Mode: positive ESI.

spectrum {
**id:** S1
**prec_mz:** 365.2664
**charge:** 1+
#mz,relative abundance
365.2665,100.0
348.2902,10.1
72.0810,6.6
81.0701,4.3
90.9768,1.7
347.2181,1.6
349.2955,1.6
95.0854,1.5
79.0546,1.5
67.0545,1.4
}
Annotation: Best ion formula, uncertain: C22H37O4+. A better scan would help confirm this. Elutes at 278 s.

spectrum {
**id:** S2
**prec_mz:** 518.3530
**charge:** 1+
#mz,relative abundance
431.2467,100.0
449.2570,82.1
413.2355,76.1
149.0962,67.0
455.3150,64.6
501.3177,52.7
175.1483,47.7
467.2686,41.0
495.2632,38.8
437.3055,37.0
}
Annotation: No confident match or formula. Elutes at 279 s.

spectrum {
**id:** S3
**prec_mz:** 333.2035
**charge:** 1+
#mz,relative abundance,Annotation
333.2032,100.0,C18H30NaO4+ precursor
81.0700,23.5,C6H9+
95.0856,22.2,C7H11+
279.2312,17.5,
109.1013,16.3,C8H13+
149.0598,15.9,C9H9O2+
67.0546,11.5,C5H7+
123.1168,10.4,C9H15+
121.1013,6.5,C9H13+
135.1167,6.4,C10H15+
}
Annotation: Best ion formula, uncertain: C18H30NaO4+. Confidence 0.56. Elutes at 282 s.

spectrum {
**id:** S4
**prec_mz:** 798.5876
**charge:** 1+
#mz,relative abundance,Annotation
391.2842,100.0,C24H39O4+
373.2737,79.0,C24H37O3+
309.2568,57.2,C23H33+
355.2632,52.6,C24H35O2+
392.2876,20.7,
374.2771,17.7,
337.2522,17.2,C24H33O+
310.2602,12.4,
356.2664,11.6,
145.1011,11.6,C11H13+
}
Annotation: Likely 12-Ketolithocholic acid, CC(CCC(=O)O)C1CCC2C3CCC4CC(O)CCC4(C)C3CC(=O)C12C or a close isomer (C24H38O4, [2M+NH4]+). Likely class: Steroids and steroid derivatives. Another ion of the same compound would help confirm this. Confidence 0.78. Elutes at 283 s.

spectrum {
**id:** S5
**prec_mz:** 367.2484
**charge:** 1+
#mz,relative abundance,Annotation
367.2451,100.0,C21H35O5+ precursor
123.0440,12.6,C7H7O2+
331.2268,8.8,C21H31O3+ (loss of 2 H2O)
163.0754,8.1,C10H11O2+
149.0602,5.7,C9H9O2+
95.0854,3.2,C7H11+
83.0855,1.9,C6H11+
121.1010,1.8,C9H13+
81.0700,1.8,C6H9+
332.2275,1.3,
}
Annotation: Best ion formula, uncertain: C21H35O5+. A better scan would help confirm this. Confidence 0.89. Elutes at 284 s.

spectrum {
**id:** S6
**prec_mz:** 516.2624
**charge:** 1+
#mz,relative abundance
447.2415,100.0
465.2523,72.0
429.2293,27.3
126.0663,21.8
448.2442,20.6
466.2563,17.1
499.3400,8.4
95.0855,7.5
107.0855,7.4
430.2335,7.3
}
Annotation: Low-mass fragments fit 107.0855 C8H11+, 95.0855 C7H11+. Elutes at 285 s.

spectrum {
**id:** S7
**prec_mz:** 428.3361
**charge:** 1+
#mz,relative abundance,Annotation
118.0862,100.0,
149.0960,12.3,C10H13O+
428.3367,8.6,C24H46NO5+ precursor
95.0855,7.9,C7H11+
411.3220,7.9,
109.1012,7.5,C8H13+
81.0700,6.8,C6H9+
107.0855,6.3,C8H11+
147.1166,5.6,C11H15+
161.1324,5.5,C12H17+
}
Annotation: Best ion formula, uncertain: C24H46NO5+. The call may need more than this one scan. Confidence 0.61. Elutes at 285 s.

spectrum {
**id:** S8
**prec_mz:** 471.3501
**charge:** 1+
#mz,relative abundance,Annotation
95.0855,100.0,C7H11+
175.1481,88.9,C13H19+
453.3396,86.2,
159.1170,75.2,C12H15+
119.0856,74.0,C9H11+
109.1012,70.9,C8H13+
205.1589,69.8,C14H21O+
107.0856,63.2,C8H11+
187.1484,61.5,C14H19+
161.1325,60.9,C12H17+
}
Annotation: Likely formula C30H46O4 ([M+H]+, ion C30H47O4+). Likely class: Prenol lipids. Confidence 0.84. Elutes at 286 s.

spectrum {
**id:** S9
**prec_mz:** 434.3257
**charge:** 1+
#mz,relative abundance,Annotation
417.3112,100.0,
81.0701,68.3,C6H9+
95.0854,64.4,C7H11+
109.1011,51.1,C8H13+
112.9997,30.6,
107.0853,28.8,C8H11+
93.0699,27.3,C7H9+
133.1013,25.9,C10H13+
128.1069,25.2,C7H14NO+
99.0803,24.7,C6H11O+
}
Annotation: Best ion formula, uncertain: C26H44NO4+. Confidence 0.84. Elutes at 288 s.

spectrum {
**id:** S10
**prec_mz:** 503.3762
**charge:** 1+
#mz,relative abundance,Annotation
503.3708,100.0,C31H51O5+ precursor
95.0855,11.7,C7H11+
81.0701,9.6,C6H9+
121.1013,6.1,C9H13+
135.1168,5.7,C10H15+
67.0546,5.7,C5H7+
147.1167,5.4,C11H15+
161.1326,5.1,C12H17+
109.1012,5.0,C8H13+
107.0853,5.0,C8H11+
}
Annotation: Best ion formula, uncertain: C31H51O5+. A better scan would help confirm this. Confidence 0.73. Elutes at 288 s.

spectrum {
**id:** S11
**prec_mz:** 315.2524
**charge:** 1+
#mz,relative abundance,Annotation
279.2314,100.0,C18H31O2+ (loss of 2 H2O)
95.0856,90.6,C7H11+
81.0701,88.9,C6H9+
67.0546,50.2,C5H7+
113.0960,42.8,C7H13O+
109.1012,38.9,C8H13+
99.0805,38.5,C6H11O+
85.1013,34.9,C6H13+
71.0858,33.5,C5H11+
149.0598,33.1,
}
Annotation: Likely formula C18H34O4 ([M+H]+, ion C18H35O4+). Likely class: Fatty Acyls. Confidence 0.93. Elutes at 289 s.

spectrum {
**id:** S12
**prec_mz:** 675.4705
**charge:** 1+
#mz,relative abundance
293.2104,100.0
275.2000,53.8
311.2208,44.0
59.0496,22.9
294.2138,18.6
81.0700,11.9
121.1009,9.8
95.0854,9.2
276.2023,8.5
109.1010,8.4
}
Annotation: Low-mass fragments fit 121.1009 C9H13+, 109.1010 C8H13+, 95.0854 C7H11+, 81.0700 C6H9+, 59.0496 C3H7O+. Elutes at 289 s.

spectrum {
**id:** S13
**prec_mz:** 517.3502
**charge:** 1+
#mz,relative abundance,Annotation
517.3491,100.0,C29H50NaO6+ precursor
297.1128,11.7,
81.0700,9.6,C6H9+
109.1008,8.5,C8H13+
429.2312,8.0,
93.0696,7.6,C7H9+
189.1120,7.4,C9H17O4+
95.0853,6.7,C7H11+
83.0855,6.4,C6H11+
447.2426,6.2,
}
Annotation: Best ion formula, uncertain: C29H50NaO6+. A better scan would help confirm this. Confidence 0.72. Elutes at 290 s.

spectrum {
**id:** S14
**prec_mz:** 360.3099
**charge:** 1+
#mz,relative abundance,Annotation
293.2106,100.0,
279.2316,70.1,C18H31O2+ (loss of C2H11NO2)
297.2421,47.0,C18H33O3+ (loss of C2H9NO)
95.0855,45.2,C7H11+
275.1995,38.1,
109.1011,36.1,C8H13+
121.1009,35.0,C9H13+
163.0754,34.8,
81.0700,34.6,C6H9+
99.0803,34.5,C6H11O+
}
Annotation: Likely formula C20H38O4 ([M+NH4]+, ion C20H42NO4+). Confidence 0.76. Elutes at 290 s.

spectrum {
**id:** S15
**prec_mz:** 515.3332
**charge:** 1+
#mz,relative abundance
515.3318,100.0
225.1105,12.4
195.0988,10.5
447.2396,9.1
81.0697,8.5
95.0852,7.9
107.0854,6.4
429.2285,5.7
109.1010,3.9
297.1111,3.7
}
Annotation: Low-mass fragments fit 109.1010 C8H13+, 107.0854 C8H11+, 95.0852 C7H11+, 81.0697 C6H9+. Elutes at 291 s.

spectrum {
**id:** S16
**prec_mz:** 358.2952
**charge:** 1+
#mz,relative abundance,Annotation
293.2105,100.0,
81.0700,56.6,C6H9+
149.0962,45.3,C10H13O+
95.0857,43.8,C7H11+
121.1013,43.4,C9H13+
109.1012,40.4,C8H13+
275.2020,29.5,
107.0856,29.4,C8H11+
67.0546,28.8,C5H7+
93.0698,28.4,C7H9+
}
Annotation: Best ion formula, uncertain: C20H40NO4+. Confidence 0.50. Elutes at 291 s.

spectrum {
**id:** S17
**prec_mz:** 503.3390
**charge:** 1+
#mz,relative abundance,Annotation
203.1794,100.0,C15H23+
95.0855,38.1,C7H11+
173.1326,32.4,C13H17+
107.0855,26.5,C8H11+
81.0702,25.9,C6H9+
109.1014,23.5,C8H13+
175.1482,23.5,C13H19+
189.1642,22.7,C14H21+
119.0855,21.6,C9H11+
457.3308,21.5,C29H45O4+ (loss of CH2O2)
}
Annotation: Tentatively Medicagenic acid, CC1(C)CCC2(C(=O)O)CCC3(C)C(=CCC4C5(C)CC(O)C(O)C(C)(C(=O)O)C5CCC43C)C2C1 (C30H46O6, [M+H]+). Likely class: Prenol lipids. Confidence 0.69. Elutes at 292 s.
Chance of each structure for C30H46O6 [M+H]+: Medicagenic acid, CC1(C)CCC2(C(=O)O)CCC3(C)C(=CCC4C5(C)CC(O)C(O)C(C)(C(=O)O)C5CCC43C)C2C1, p=69% | none of these, p=31%

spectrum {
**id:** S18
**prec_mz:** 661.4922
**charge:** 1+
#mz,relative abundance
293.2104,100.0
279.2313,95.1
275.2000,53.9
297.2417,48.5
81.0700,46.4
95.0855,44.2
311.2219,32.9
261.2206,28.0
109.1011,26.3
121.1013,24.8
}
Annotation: Low-mass fragments fit 121.1013 C9H13+, 109.1011 C8H13+, 95.0855 C7H11+, 81.0700 C6H9+. Elutes at 292 s.

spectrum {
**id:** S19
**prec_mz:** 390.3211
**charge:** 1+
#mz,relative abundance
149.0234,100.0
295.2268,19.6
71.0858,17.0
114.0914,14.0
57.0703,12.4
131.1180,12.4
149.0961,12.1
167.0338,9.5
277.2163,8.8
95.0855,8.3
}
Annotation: Composition C21H44NO5+; not identified further. A better scan would help confirm this. Elutes at 293 s.

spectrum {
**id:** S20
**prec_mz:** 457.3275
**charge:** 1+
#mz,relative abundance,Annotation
149.0961,100.0,C10H13O+
415.2823,51.6,C26H39O4+ (loss of C3H6)
95.0855,46.5,C7H11+
457.3333,44.3,C29H45O4+ precursor
109.1012,37.0,C8H13+
107.0856,30.0,C8H11+
149.1321,29.2,C11H17+
135.1168,28.6,C10H15+
121.1011,28.3,C9H13+
81.0699,26.1,C6H9+
}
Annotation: Best ion formula, uncertain: C29H45O4+. A better scan would help confirm this. Confidence 0.77. Elutes at 294 s.

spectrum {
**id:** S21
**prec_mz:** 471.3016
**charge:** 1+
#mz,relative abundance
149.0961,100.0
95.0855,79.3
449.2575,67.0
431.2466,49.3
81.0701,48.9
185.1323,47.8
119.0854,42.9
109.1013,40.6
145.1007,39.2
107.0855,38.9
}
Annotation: Low-mass fragments fit 145.1007 C11H13+, 119.0854 C9H11+, 109.1013 C8H13+, 107.0855 C8H11+, 95.0855 C7H11+, 81.0701 C6H9+. Elutes at 295 s.

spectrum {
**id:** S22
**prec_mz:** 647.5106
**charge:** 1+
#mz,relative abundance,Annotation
279.2313,100.0,C18H31O2+
297.2416,45.6,C18H33O3+
95.0855,35.4,C7H11+
81.0700,29.6,C6H9+
109.1012,23.2,C8H13+
261.2209,22.9,C18H29O+
67.0546,15.9,C5H7+
280.2346,15.9,
123.1167,14.8,C9H15+
135.1167,10.7,C10H15+
}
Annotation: Best ion formula, uncertain: C36H71O9+. Another ion of the same compound would help confirm this. Confidence 0.68. Elutes at 295 s.

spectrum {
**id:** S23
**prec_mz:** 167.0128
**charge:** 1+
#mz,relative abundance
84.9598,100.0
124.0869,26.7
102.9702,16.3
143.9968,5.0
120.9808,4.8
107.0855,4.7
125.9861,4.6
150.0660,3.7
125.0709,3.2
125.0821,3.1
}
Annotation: Probably not a sample metabolite as such: calcium adduct ion, CaC5H7N2O2+. Confidence 0.89. Elutes at 295 s.

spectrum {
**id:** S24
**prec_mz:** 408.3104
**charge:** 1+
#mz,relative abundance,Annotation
355.2631,100.0,C24H35O2+ (loss of 2 H2O + NH3)
337.2521,43.5,C24H33O+ (loss of H9NO3)
373.2736,36.0,C24H37O3+ (loss of H2O + NH3)
356.2664,30.8,
338.2555,12.2,
374.2770,11.3,
319.2414,9.4,C24H31+ (loss of H11NO4)
213.1635,8.0,C16H21+
408.3110,6.8,C24H42NO4+ precursor
159.1167,5.4,C12H15+
}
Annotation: [M+NH4]+ of C24H38O4; a weak lead is 7alpha-hydroxy-3-oxo-5beta-cholan-24-oate, CC(CCC(=O)O)C1CCC2C3C(O)CC4CC(=O)CCC4(C)C3CCC12C or something close to it. Likely class: Steroids and steroid derivatives. Confidence 0.68. Elutes at 297 s.
Chance of each structure for C24H38O4 [M+NH4]+: Apocholic acid, CC(CCC(=O)O)C1CCC2=C3CCC4CC(O)CCC4(C)C3CC(O)C21C, p=30% | 7alpha-hydroxy-3-oxo-5beta-cholan-24-oate, CC(CCC(=O)O)C1CCC2C3C(O)CC4CC(=O)CCC4(C)C3CCC12C, p=12% | none of these, p=58%

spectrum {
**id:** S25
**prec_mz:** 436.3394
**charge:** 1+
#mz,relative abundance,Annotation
95.0858,100.0,C7H11+
81.0701,88.3,C6H9+
109.1012,62.9,C8H13+
121.1011,61.9,C9H13+
419.3292,58.3,
107.0854,55.7,C8H11+
158.0923,55.7,
67.0546,51.9,C5H7+
149.0958,50.6,C10H13O+
112.9998,48.6,
}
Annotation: Composition C26H46NO4+; not identified further. A better scan would help confirm this. Confidence 0.91. Elutes at 299 s.

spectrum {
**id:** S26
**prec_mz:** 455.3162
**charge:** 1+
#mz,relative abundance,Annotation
415.2818,100.0,C26H39O4+ (loss of C3H4)
140.0680,42.7,
95.0855,23.8,C7H11+
149.0959,17.6,C10H13O+
107.0856,16.8,C8H11+
81.0700,16.7,C6H9+
159.1169,16.5,C12H15+
109.1010,15.6,C8H13+
121.1012,15.3,C9H13+
93.0698,13.6,C7H9+
}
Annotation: Composition C29H43O4+; not identified further. A better scan would help confirm this. Confidence 0.98. Elutes at 299 s.

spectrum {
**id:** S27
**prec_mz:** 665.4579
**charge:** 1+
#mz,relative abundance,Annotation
665.4603,100.0,C36H66NaO9+ precursor
353.2302,25.4,
335.2191,21.7,C18H32NaO4+
351.2142,12.9,
226.0712,10.4,
81.0700,9.9,C6H9+
95.0856,8.5,C7H11+
107.0854,5.0,C8H11+
121.1011,5.0,C9H13+
93.0700,4.5,C7H9+
}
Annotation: Likely formula C36H66O9 ([M+Na]+, ion C36H66NaO9+). A better scan would help confirm this. Confidence 0.72. Elutes at 300 s.

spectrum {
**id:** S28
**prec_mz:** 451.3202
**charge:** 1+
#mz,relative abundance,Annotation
95.0855,100.0,C7H11+
61.0401,90.4,
109.1011,88.8,C8H13+
147.1167,83.7,C11H15+
100.0756,80.9,
81.0700,80.1,C6H9+
119.0856,73.7,C9H11+
145.1010,67.3,C11H13+
355.2638,66.5,C24H35O2+ (loss of C6H8O)
121.1011,66.4,C9H13+
}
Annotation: Best ion formula, uncertain: C30H43O3+. Confidence 0.78. Elutes at 300 s.

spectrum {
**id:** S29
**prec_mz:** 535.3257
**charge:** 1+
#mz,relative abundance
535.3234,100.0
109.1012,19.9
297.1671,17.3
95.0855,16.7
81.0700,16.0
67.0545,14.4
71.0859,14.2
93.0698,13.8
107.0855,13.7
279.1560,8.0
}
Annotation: Low-mass fragments fit 109.1012 C8H13+, 107.0855 C8H11+, 95.0855 C7H11+, 93.0698 C7H9+, 81.0700 C6H9+, 71.0859 C5H11+, 67.0545 C5H7+. Elutes at 300 s.

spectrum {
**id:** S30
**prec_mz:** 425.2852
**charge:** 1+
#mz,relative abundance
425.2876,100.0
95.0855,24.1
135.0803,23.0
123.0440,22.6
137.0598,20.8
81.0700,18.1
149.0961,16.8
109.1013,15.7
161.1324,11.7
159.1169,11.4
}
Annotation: Low-mass fragments fit 161.1324 C12H17+, 159.1169 C12H15+, 109.1013 C8H13+, 95.0855 C7H11+, 81.0700 C6H9+. Elutes at 301 s.

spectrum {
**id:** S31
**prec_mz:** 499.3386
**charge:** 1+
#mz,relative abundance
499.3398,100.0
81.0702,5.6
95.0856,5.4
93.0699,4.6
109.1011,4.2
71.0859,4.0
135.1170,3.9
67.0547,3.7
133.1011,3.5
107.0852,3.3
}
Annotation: Low-mass fragments fit 135.1170 C10H15+, 133.1011 C10H13+, 109.1011 C8H13+, 107.0852 C8H11+, 95.0856 C7H11+, 93.0699 C7H9+, 81.0702 C6H9+, 71.0859 C5H11+, 67.0547 C5H7+. Ranked ion formulas (unconfirmed): C26H47N2O7+ (score 0.11, explains 96%). Elutes at 301 s.

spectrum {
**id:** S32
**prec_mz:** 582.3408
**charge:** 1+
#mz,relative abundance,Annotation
146.0600,100.0,C9H8NO+
192.0654,95.9,C10H10NO3+
174.0549,60.2,C10H8NO2+
355.2626,36.0,C24H35O2+
81.0699,10.1,C6H9+
193.0688,9.3,
95.0856,8.3,C7H11+
356.2661,8.1,
147.0634,7.3,
175.0580,6.6,
}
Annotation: Likely formula C34H47NO7 ([M+H]+, ion C34H48NO7+). A better scan would help confirm this. Confidence 0.90. Elutes at 301 s.
Chance of each structure for C34H47NO7 [M+H]+: CC(CCC(=O)O)C1CCC2C3C(O)CC4CC(OC(=O)CC5C(=O)Nc6ccccc65)CCC4(C)C3CC(O)C12C (in silico), p=15% | none of these, p=85%

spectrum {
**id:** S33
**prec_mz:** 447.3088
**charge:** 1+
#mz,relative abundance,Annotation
149.0960,100.0,C10H13O+
447.3106,83.4,C25H44NaO5+ precursor
150.0993,50.8,
95.0855,32.8,C7H11+
81.0699,22.7,C6H9+
109.1014,20.9,C8H13+
137.0457,19.2,
121.1008,18.5,C9H13+
69.0702,16.8,C5H9+
133.1014,15.5,C10H13+
}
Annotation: Best ion formula, uncertain: C25H44NaO5+. Another ion of the same compound would help confirm this. Confidence 0.87. Elutes at 301 s.

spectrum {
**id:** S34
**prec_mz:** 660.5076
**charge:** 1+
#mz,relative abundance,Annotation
277.2157,100.0,C18H29O2+
173.1173,66.1,C9H17O3+
295.2260,55.3,C18H31O3+
195.1380,48.2,C12H19O2+
81.0701,37.7,C6H9+
109.1013,36.1,C8H13+
155.1068,34.8,C9H15O2+
213.1482,32.1,C12H21O3+
67.0545,30.2,C5H7+
189.1122,29.9,C9H17O4+
}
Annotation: Best ion formula, uncertain: C36H70NO9+. Another ion of the same compound would help confirm this. Confidence 0.52. Elutes at 302 s.

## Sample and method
Species: Mus musculus
Instrument: Q Exactive
Study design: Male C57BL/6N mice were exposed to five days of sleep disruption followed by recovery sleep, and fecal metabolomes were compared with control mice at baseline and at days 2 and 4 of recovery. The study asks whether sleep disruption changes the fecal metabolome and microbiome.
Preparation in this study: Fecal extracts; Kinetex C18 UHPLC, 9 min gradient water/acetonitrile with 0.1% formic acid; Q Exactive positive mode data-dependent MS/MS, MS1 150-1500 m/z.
Strain: C57BL/6N
Method: C18 UHPLC, Q Exactive, positive mode
Material: feces
Study: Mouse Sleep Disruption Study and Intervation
Keywords: Sleep Disruption
